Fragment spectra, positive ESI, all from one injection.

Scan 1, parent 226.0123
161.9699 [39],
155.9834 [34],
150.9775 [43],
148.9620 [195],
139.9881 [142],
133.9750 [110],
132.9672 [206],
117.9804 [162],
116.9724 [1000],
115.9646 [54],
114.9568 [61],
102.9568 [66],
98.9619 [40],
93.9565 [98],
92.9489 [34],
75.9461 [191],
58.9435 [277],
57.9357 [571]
Reads as inorganic or metal-containing ion. Eluted at 29.8 min.

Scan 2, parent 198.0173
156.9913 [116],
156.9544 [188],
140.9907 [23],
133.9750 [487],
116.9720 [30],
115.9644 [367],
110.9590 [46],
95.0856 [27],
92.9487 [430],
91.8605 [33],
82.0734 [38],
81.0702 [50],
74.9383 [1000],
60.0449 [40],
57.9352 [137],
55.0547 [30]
Reads as inorganic or metal-containing ion. Eluted at 29.8 min.

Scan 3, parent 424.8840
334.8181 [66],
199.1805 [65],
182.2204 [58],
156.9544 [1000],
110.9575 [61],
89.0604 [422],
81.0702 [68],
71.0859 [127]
By mass alone: 81.0702 C6H9+, 71.0859 C5H11+. Formula: undetermined. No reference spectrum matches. Eluted at 29.8 min.

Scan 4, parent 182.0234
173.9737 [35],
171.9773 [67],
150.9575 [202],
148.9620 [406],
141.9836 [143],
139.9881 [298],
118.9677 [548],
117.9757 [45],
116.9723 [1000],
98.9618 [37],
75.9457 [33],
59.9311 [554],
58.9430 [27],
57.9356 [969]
Reads as inorganic or metal-containing ion. Eluted at 29.8 min.

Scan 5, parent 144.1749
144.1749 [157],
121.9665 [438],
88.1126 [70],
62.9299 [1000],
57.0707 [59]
Ion formula probably C9H22N+. Much of the strong signal is not assigned to this ion. Eluted at 29.9 min.

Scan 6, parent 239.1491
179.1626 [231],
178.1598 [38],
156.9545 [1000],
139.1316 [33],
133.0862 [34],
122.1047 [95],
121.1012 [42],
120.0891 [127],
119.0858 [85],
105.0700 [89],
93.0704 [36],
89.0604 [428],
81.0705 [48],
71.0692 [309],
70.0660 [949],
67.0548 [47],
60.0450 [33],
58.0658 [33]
By mass alone: 89.0604 C4H9O2+. Possible markers: 89.0604 (polyethylene glycol unit). Formula: undetermined. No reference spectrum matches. Eluted at 29.9 min.

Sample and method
Acquired on: Thermo-Fisher Q-Orbitrap MS/MS
Preparation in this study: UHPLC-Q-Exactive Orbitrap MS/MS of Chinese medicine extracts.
Title: B metadata-massive datasets upload-2021-11-1
Repository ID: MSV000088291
